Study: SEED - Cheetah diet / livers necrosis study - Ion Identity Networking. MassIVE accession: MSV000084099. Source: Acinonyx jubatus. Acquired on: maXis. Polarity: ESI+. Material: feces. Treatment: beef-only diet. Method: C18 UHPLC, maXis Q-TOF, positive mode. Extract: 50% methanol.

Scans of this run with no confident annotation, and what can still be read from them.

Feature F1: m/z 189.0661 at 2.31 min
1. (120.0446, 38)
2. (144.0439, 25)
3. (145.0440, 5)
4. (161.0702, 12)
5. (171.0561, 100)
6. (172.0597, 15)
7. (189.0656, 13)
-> Best ion formula, uncertain: C10H9N2O2+. The call may need more than this one scan. Estimated probability 0.84.
Peak assignments: 120.0446 C7H6NO+ loss of C3H3NO; 144.0439 C9H6NO+ loss of CH3NO; 161.0702 C9H9N2O+ loss of CO; 171.0561 C10H7N2O+ loss of H2O; 189.0656 precursor

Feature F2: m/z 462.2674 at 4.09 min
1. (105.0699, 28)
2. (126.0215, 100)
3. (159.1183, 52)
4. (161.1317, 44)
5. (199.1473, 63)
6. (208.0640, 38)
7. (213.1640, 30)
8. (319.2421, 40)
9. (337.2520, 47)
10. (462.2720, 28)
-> Best ion formula, uncertain: C26H40NO4S+. Possibly formed in the source. Estimated probability 0.64.
Peak assignments: 105.0699 C8H9+; 126.0215 C2H8NO3S+; 161.1317 C12H17+; 199.1473 C15H19+; 208.0640 C7H14NO4S+; 213.1640 C16H21+; 319.2421 C24H31+; 337.2520 C24H33O+; 462.2720 precursor

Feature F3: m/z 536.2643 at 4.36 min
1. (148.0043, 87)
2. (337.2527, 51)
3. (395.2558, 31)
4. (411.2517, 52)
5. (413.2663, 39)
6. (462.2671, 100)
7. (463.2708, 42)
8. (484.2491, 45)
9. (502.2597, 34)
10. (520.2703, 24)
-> Tentatively CC(CCC(=O)NCCS(=O)(=O)O)C1CCC2C3C(O)CC4CC(O)CCC4(C)C3CC(=O)C12C or a related isomer (C26H43NO7S, [M+Na]+). Estimated probability 0.58.
Peak assignments: 148.0043 C2H7NNaO3S+; 395.2558 C24H36NaO3+; 411.2517 C24H36NaO4+; 413.2663 C24H38NaO4+; 462.2671 C26H40NO4S+ loss of H3NaO3

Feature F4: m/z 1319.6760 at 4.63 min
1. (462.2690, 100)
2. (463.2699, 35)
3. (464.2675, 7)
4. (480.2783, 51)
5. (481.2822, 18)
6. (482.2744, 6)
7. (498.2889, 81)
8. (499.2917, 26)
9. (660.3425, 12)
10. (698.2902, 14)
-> Ion C64H107N2O22S2+, likely [2M+H]+ of C32H53NO11S; structure open. Another ion of the same compound would help confirm this. Estimated probability 0.80.
Peak assignments: 464.2675 C22H42NO7S+

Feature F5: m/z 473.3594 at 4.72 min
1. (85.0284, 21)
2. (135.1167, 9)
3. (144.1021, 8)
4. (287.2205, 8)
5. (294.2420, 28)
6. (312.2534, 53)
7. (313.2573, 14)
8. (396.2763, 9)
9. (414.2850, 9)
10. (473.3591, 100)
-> Ion C25H49N2O6+, likely [M+H]+ of C25H48N2O6; structure open. Estimated probability 0.82.
Peak assignments: 85.0284 C4H5O2+; 135.1167 C10H15+; 144.1021 C7H14NO2+; 287.2205 C16H31O4+; 294.2420 C18H32NO2+; 312.2534 C18H34NO3+; 414.2850 C22H40NO6+ loss of C3H9N; 473.3591 precursor
Candidates for C25H48N2O6 [M+H]+, with the chance of each: C[N+](C)(C)CC(CC(=O)[O-])OC(=O)CCCCCCCCCCCCCCC(=O)NCCO (in silico), p=0.16; not listed, p=0.84

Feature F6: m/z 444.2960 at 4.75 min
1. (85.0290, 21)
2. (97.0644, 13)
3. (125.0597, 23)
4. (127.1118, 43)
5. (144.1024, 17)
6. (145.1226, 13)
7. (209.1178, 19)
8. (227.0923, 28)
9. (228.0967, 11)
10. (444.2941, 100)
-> Best ion formula, uncertain: C23H42NO7+. Estimated probability 0.77.
Peak assignments: 85.0290 C4H5O2+; 97.0644 C6H9O+; 125.0597 C7H9O2+; 127.1118 C8H15O+; 144.1024 C7H14NO2+; 145.1226 C8H17O2+; 209.1178 C12H17O3+; 444.2941 precursor

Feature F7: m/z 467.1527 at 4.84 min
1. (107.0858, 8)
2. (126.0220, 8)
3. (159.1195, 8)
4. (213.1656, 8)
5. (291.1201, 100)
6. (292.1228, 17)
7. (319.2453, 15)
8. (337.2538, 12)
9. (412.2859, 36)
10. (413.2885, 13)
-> Ion C20H28NaO11+, likely [M+Na]+ of C20H28O11; structure open. Estimated probability 0.81.
Peak assignments: 107.0858 C8H11+; 291.1201 C14H20NaO5+
Candidates for C20H28O11 [M+Na]+, with the chance of each: CC12CCC(C(=O)OC3OC(C(=O)O)C(O)C(O)C3O)C(CCC(=O)O)C1CCC2=O, p=0.23; not listed, p=0.77

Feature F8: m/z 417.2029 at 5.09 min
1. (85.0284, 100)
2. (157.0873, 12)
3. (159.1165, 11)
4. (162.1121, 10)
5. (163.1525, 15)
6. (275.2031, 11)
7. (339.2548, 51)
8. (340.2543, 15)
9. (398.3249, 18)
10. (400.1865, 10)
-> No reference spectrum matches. No confident formula. Small ions: 159.1165 C12H15+, 85.0284 C4H5O2+.

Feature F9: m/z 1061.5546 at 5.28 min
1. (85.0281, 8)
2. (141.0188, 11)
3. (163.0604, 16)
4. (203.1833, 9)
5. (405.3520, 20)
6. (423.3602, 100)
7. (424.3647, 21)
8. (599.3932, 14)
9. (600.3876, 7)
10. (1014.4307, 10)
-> Ion C52H85O22+, likely [M+H]+ of C52H84O22; structure open. Estimated probability 0.81.
Peak assignments: 85.0281 C4H5O2+; 141.0188 C6H5O4+; 163.0604 C6H11O5+; 405.3520 C30H45+; 423.3602 C30H47O+; 599.3932 C36H55O7+

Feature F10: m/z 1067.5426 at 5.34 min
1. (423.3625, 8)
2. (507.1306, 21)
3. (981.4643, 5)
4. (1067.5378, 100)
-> Ion C52H84NaO21+, likely [M+Na]+ of C52H84O21; structure open. Another ion of the same compound would help confirm this. Estimated probability 0.89.
Peak assignments: 423.3625 C30H47O+; 507.1306 C18H28NaO15+; 1067.5378 precursor

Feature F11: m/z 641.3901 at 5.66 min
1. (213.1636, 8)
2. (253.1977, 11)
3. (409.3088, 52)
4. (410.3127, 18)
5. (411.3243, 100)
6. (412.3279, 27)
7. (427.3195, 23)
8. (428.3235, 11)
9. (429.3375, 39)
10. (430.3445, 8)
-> Ion C34H57O11+, likely [M+H]+ of C34H56O11; structure open. Estimated probability 0.83.
Peak assignments: 213.1636 C16H21+; 411.3243 C28H43O2+; 427.3195 C28H43O3+; 429.3375 C28H45O3+

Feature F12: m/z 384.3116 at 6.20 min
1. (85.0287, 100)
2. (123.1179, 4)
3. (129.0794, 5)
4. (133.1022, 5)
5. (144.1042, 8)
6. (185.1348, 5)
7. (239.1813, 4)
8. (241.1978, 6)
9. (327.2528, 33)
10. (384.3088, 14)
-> Probably CAR 15:1, C22H42NO4, as [M]+. This scan alone may not settle the call. Estimated probability 0.85.
Peak assignments: 85.0287 C4H5O2+; 327.2528 C19H35O4+ loss of C3H7N; 384.3088 precursor

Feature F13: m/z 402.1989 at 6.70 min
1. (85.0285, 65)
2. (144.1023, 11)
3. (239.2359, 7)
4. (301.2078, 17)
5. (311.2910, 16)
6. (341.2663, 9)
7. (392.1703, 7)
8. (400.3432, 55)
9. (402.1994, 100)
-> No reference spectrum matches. No confident formula. Small ions: 144.1023 C7H14NO2+, 85.0285 C4H5O2+.

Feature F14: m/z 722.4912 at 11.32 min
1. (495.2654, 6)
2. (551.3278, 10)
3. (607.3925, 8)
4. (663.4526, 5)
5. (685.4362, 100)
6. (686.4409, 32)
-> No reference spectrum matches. No confident formula.
